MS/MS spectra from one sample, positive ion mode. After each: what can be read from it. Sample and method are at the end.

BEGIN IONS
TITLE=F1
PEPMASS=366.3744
366.3730 100 precursor
350.3503 4
349.3465 20 C24H45O+
331.3362 6 C24H43+
240.2324 2 C15H30NO+
149.1326 3 C11H17+
142.1228 2 C8H16NO+
135.1170 5 C10H15+
128.1073 3 C7H14NO+
125.0966 2 C8H13O+
123.1173 2 C9H15+
121.1014 4 C9H13+
114.0919 4 C6H12NO+
111.1171 4 C8H15+
111.0810 3 C7H11O+
109.1016 4 C8H13+
107.0858 4 C8H11+
100.0762 5 C5H10NO+
97.1016 10 C7H13+
97.0653 4 C6H9O+
95.0863 7 C7H11+
93.0706 4 C7H9+
86.0605 2 C4H8NO+
83.0861 8 C6H11+
81.0705 4 C6H9+
79.0545 2 C6H7+
71.0864 2 C5H11+
69.0706 5 C5H9+
END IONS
Likely formula C24H47NO ([M+H]+, ion C24H48NO+). Class: Fatty Acyls. Confidence 0.94. Retention time: 1081 s.

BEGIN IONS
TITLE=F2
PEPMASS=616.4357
616.4337 25 precursor
477.4223 5
476.4182 30
475.4144 100 C31H55O3+
445.4241 4
444.4202 16 C30H54NO+
216.0641 4
147.1171 4 C11H15+
135.1159 4
133.1006 5 C10H13+
129.0552 15 C6H9O3+
123.1168 4
121.1014 5 C9H13+
119.0853 4 C9H11+
109.1014 9 C8H13+
107.0856 4
97.1014 4 C7H13+
95.0863 12 C7H11+
93.0705 5 C7H9+
83.0857 4
81.0700 5 C6H9+
END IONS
Tentatively the lipid LPE 28:3 (C33H62NO7P, [M+H]+). Confidence 0.52. Retention time: 962 s.

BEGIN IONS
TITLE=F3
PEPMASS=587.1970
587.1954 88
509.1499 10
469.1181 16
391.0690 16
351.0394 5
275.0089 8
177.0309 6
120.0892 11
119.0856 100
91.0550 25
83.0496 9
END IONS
By mass alone: 119.0856 C9H11+, 91.0550 C7H7+, 83.0496 C5H7O+. Possible markers: 91.0550 (benzyl or tropylium). Retention time: 691 s.

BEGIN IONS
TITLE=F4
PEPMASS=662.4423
662.4404 21 precursor
185.0759 7
184.0734 100 C5H15NO4P+
124.9999 4 C2H6O4P+
86.0971 3
END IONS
Probably PS O-28:2, C34H64NO9P, as [M+H]+. Confidence 0.74. Retention time: 782 s.

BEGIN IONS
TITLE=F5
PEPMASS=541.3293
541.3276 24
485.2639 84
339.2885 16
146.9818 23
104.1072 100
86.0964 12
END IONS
By mass alone: 104.1072 C5H14NO+, 86.0964 C5H12N+. Possible markers: 104.1072 (choline). Retention time: 618 s.

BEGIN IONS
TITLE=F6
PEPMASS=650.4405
650.4391 31 precursor
185.0774 4
184.0733 100 C5H15NO4P+
124.9995 4
86.0974 3
END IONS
Tentatively the lipid PC 25:1;O (C33H64NO9P, [M+H]+). Confidence 0.54. Retention time: 681 s.

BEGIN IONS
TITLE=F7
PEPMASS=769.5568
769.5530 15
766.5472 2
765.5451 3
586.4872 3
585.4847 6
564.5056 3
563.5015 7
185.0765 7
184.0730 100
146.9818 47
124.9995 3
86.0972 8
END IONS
Ion formula probably C43H79NO8P+. Retention time: 998 s.

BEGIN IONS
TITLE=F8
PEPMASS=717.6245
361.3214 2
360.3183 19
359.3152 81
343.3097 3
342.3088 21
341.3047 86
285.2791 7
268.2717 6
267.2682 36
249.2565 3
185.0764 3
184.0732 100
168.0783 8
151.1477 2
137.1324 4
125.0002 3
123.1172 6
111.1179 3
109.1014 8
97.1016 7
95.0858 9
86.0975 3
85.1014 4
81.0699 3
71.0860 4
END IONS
The ion at 359.3152 would be the monomer if this is a proton-bound dimer. By mass alone: 123.1172 C9H15+, 109.1014 C8H13+, 97.1016 C7H13+, 95.0858 C7H11+. Retention time: 938 s.

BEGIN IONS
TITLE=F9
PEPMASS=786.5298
786.5290 12 precursor
784.5790 8
769.5204 8
768.5175 18 C42H75NO9P+
631.4926 7 C39H67O6+
613.4824 6
523.5079 6 C34H67O3+
345.2433 5 C22H33O3+
307.2262 19 C19H31O3+
290.2197 4
289.2174 15 C19H29O2+
261.2227 5 C18H29O+
204.0862 5 C8H14NO5+
185.0773 7
184.0735 100 C5H15NO4P+
165.1279 5 C11H17O+
END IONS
Tentatively the lipid PS 36:3 (C42H76NO10P, [M+H]+). Confidence 0.68. Retention time: 945 s.

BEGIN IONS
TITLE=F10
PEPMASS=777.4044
443.3374 8
336.0761 12
335.0740 100 C14H16NaO8+
261.0374 30 C11H10NaO6+
173.0206 38 C8H6NaO3+
163.0601 5 C6H11O5+
109.0279 6 C6H5O2+
98.9847 31
END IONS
Ion formula probably C39H62NaO14+. Confidence 0.50. Retention time: 607 s.

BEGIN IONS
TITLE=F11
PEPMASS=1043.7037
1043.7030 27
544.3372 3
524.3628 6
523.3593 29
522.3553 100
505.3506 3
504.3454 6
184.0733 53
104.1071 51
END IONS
Ion formula C52H105N2O14P2+; adduct and structure open. Retention time: 623 s.

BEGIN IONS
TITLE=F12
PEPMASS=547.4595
532.4348 6
531.4336 39
530.4297 100 C32H56N3O3+
512.4197 7 C32H54N3O2+
456.3581 4
293.2040 11
292.2010 50 C16H26N3O2+
209.1275 11
END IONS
Likely formula C32H55N3O3 ([M+NH4]+, ion C32H59N4O3+). Confidence 0.80. Retention time: 1001 s.
Structure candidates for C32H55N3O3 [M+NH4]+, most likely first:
18% CCCCCCCCCCCCCCCC(=O)Nc1cc(NC(=O)C(C)(C)C)cc(NC(=O)C(C)(C)C)c1 (in silico)
82% something else

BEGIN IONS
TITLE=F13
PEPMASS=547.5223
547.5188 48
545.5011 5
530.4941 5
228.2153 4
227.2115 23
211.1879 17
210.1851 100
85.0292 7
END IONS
Tentative formulas, best first: C35H67N2O2+, score 0.89. Assuming C35H67N2O2+: main product ions: 530.4941 C35H64NO2+, 227.2115 C13H27N2O+, 210.1851 C13H24NO+, 85.0292 C4H5O2+. Retention time: 1043 s.

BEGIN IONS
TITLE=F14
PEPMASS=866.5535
866.5524 79 precursor
808.4852 5
807.4800 12 C42H73NaO11P+
685.4943 9
684.4894 48
683.4861 100
204.0868 17 C8H14NO5+
184.0736 20
86.0972 15 C5H12N+
END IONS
Ion formula probably C45H82NNaO11P+. Retention time: 928 s.

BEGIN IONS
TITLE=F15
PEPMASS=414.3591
414.3579 100 precursor
144.1024 5 C7H14NO2+
85.0291 62 C4H5O2+
END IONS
Ion formula C24H48NO4+; adduct and structure open. Class: Fatty Acyls. Confidence 1.00. Retention time: 737 s.

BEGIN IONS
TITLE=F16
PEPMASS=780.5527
780.5513 21 precursor
627.4597 5
597.4824 5
523.5098 8 C34H67O3+
185.0770 5
184.0736 100
146.9820 23 C2H5NaO4P+
86.0976 6
END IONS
Ion formula probably C42H80NNaO8P+. Class: Glycerophospholipids. Confidence 0.62. Retention time: 915 s.

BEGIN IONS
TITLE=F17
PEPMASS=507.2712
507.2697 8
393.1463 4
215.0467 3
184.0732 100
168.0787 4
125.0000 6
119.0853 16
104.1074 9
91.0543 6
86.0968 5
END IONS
By mass alone: 119.0853 C9H11+, 104.1074 C5H14NO+, 91.0543 C7H7+, 86.0968 C5H12N+. Retention time: 595 s.

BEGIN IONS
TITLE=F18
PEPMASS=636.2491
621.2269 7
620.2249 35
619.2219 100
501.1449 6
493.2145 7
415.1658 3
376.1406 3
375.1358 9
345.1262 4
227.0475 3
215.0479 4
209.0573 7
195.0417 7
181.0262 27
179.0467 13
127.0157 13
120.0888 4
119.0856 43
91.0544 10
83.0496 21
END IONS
Mass differences fit NH3 to 619.2219. By mass alone: 119.0856 C9H11+, 91.0544 C7H7+, 83.0496 C5H7O+. Retention time: 645 s.

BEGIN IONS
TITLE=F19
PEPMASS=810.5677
810.5637 10 precursor
244.9917 16
204.0863 10 C8H14NO5+
186.0753 4
185.0766 4
184.0732 100 C5H15NO4P+
168.0788 9 C5H15NO3P+
147.0149 7
138.0556 4 C7H8NO2+
126.0549 4
END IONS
Ion formula probably C45H81NO9P+. Retention time: 991 s.

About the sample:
Organism or sample type: Aplysina (sponge)
Study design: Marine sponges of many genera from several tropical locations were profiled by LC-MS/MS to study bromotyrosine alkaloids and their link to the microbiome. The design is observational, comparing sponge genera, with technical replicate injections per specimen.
Extract: dichloromethane-methanol (1:1)
Material: frozen sponge tissue
Method: C18 reversed phase, positive ESI, Bruker ImpactII Qq-TOF
Project: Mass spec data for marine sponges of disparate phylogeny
